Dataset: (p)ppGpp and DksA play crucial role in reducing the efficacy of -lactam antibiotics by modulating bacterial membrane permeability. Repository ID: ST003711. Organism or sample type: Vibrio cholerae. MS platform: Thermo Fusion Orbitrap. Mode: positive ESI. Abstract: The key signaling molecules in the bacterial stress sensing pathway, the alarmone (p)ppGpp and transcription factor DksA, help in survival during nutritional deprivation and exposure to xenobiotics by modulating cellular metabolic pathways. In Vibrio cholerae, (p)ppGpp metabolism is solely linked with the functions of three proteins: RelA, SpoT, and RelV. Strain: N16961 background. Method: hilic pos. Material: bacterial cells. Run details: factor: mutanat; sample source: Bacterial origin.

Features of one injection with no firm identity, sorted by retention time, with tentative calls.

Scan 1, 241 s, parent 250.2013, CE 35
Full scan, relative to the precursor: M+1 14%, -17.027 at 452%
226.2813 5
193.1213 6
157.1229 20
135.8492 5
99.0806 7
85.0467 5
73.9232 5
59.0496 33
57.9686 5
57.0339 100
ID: Ion formula probably C12H28NO4+.
Ranked candidates for C12H24O4 [M+NH4]+: C=CCOCC(C)OCC(C)OCC(C)O (31%); 2-[2-(2-prop-2-enoxypropoxy)propoxy]propan-1-ol, C=CCOC(C)COC(C)COC(C)CO (5%); none of these (64%)
Annotated peaks: 157.1229 = C9H17O2+ (loss of C3H11NO2); 99.0806 = C6H11O+ (loss of C6H17NO3); 59.0496 = C3H7O+ (loss of C9H21NO3); 57.0339 = C3H5O+ (loss of C9H23NO3)

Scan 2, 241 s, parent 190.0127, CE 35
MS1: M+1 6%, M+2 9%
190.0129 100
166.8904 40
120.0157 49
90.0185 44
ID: Composition C5H5KN5O+; not identified further. Another ion of the same compound would help confirm this. Much of the strong signal is not assigned to this ion.

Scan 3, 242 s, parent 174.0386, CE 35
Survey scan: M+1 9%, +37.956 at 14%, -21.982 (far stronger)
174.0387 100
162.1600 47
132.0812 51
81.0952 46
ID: Composition C5H5N5NaO+; not identified further. Another ion of the same compound would help confirm this.

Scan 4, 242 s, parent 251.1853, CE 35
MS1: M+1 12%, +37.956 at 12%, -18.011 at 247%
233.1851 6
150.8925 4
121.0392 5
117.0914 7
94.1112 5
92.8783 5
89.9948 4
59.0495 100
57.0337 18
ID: [M+H]+ of C12H26O5; a weak lead is Tetrapropylene glycol, CC(O)COC(C)COC(C)COC(C)CO or something close to it. Class: Organooxygen compounds.
Ranked candidates for C12H26O5 [M+H]+: Tetrapropylene glycol, CC(O)COC(C)COC(C)COC(C)CO (38%); CC(O)COCC(C)OC(C)COCC(C)O (7%); 1-[2-[2-(2-hydroxypropoxy)propoxy]propoxy]propan-2-ol, CC(O)COCC(C)OCC(C)OCC(C)O (6%); 3-[3-[3-(3-hydroxypropoxy)propoxy]propoxy]propan-1-ol, OCCCOCCCOCCCOCCCO (4%); none of these (45%)
Annotated peaks: 117.0914 = C6H13O2+ (loss of C6H14O3); 59.0495 = C3H7O+ (loss of C9H20O4); 57.0337 = C3H5O+ (loss of C9H22O4)

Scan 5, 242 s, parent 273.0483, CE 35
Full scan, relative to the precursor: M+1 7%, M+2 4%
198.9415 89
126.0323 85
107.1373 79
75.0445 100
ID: Ion formula probably C6H14N2O8P+.
Ranked candidates for C6H10NO8P [M+NH4]+: Sparfosic acid, O=C(O)CC(NC(=O)CP(=O)(O)O)C(=O)O (14%); none of these (86%)
Annotated peaks: 126.0323 = C2H9NO3P+ (loss of C4H5NO5); 75.0445 = C3H7O2+ (loss of C3H7N2O6P)

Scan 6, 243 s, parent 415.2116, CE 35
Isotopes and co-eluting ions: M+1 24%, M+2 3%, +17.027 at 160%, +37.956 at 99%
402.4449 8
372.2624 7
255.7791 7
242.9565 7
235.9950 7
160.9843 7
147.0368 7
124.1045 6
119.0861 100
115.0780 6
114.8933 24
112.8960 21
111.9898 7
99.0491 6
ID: Ion formula probably C24H31O6+. A better scan would help confirm this.
Ranked candidates: Dimethyldibenzylidene sorbitol, Cc1ccc(C2OC3COC(c4ccc(C)c(C)c4)OC3C(C(O)CO)O2)cc1C as [M+H]+ (11%); CCc1ccc(C2OC3COC(c4ccc(CC)cc4)OC3C(C(O)CO)O2)cc1 as [M+H]+ (7%); Schizandrin, COc1cc2c(c(OC)c1OC)-c1c(cc(OC)c(OC)c1OC)CC(C)(O)C(C)C2 as [M+H-H2O]+ (4%); none of these (78%)
Annotated peaks: 119.0861 = C9H11+

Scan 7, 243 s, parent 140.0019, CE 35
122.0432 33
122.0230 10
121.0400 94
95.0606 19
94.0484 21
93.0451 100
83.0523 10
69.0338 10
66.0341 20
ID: Unknown. The spectrum may be mixed.

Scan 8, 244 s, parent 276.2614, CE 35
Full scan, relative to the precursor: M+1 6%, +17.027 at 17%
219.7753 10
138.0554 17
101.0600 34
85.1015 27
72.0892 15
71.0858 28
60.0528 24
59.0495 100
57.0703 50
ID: Likely formula C16H34O3 ([M+H]+, ion C16H35O3+). What was isolated is the M+1 isotope of that ion.

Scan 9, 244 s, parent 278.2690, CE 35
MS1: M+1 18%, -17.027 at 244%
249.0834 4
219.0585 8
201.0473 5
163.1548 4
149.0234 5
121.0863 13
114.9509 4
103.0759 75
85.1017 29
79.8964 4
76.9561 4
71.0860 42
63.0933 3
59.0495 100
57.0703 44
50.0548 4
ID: [M+NH4]+ of C15H32O3; a weak lead is 1-[2-(2-methoxyethoxy)ethoxy]decane, CCCCCCCCCCOCCOCCOC or something close to it. Class: Organooxygen compounds.
Ranked candidates for C15H32O3 [M+NH4]+: 1-[2-(2-methoxyethoxy)ethoxy]decane, CCCCCCCCCCOCCOCCOC (52%); 2-(1-decoxypropan-2-yloxy)ethanol, CCCCCCCCCCOCC(C)OCCO (4%); none of these (44%)
Annotated peaks: 121.0863 = C5H13O3+ (loss of C10H23N); 103.0759 = C5H11O2+ (loss of C10H25NO); 85.1017 = C6H13+ (loss of C9H23NO3); 71.0860 = C5H11+; 59.0495 = C3H7O+; 57.0703 = C4H9+

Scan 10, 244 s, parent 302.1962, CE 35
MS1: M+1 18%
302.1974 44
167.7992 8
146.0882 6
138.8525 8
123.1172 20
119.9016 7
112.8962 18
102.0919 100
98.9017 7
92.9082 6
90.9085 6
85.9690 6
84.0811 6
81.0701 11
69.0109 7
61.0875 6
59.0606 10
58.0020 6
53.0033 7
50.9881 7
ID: Tentatively CC1(C)CC(OC(=O)CCC(=O)O)CC(C)(C)N1CCO (C15H27NO5, [M+H]+). A better scan would help confirm this.
Ranked candidates for C15H27NO5 [M+H]+: CC1(C)CC(OC(=O)CCC(=O)O)CC(C)(C)N1CCO (60%); CC1(C)CC(O)CC(C)(C)N1CCOC(=O)CCC(=O)O (4%); CCON1C(C)(C)CC(OC(=O)CCC(=O)O)CC1(C)C (3%); CC(O)N1C(C)(C)CC(OC(=O)CCC(=O)O)CC1(C)C (3%); none of these (30%)
Annotated peaks: 302.1974 = C15H28NO5+ (precursor); 123.1172 = C9H15+ (loss of C6H13NO5); 102.0919 = C5H12NO+; 84.0811 = C5H10N+; 81.0701 = C6H9+; 53.0033 = C3HO+

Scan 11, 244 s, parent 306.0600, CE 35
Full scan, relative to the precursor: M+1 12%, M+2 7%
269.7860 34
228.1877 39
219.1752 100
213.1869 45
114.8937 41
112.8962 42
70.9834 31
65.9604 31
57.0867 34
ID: Composition C10H13KN5O4+; not identified further. Another ion of the same compound would help confirm this. Much of the strong signal is not assigned to this ion.

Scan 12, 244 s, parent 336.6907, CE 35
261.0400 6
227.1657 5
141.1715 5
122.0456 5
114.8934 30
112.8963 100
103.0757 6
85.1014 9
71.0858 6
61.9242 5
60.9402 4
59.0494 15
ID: Likely inorganic or metal-containing ion.

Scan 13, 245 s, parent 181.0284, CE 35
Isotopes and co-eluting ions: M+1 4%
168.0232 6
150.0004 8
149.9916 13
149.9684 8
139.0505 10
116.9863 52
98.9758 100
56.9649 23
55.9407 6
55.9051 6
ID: Likely inorganic or metal-containing ion.

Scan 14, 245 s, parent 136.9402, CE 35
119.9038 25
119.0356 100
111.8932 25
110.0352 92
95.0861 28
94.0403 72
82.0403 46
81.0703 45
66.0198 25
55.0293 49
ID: Unknown. The spectrum may be mixed.

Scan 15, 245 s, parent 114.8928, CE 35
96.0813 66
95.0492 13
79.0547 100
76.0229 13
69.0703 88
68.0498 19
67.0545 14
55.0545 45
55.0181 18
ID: No annotation.

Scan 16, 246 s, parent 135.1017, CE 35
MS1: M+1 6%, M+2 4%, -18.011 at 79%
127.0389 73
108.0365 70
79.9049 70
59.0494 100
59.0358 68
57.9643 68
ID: Likely formula C6H14O3 ([M+H]+, ion C6H15O3+). Much of the strong signal is not assigned to this ion.
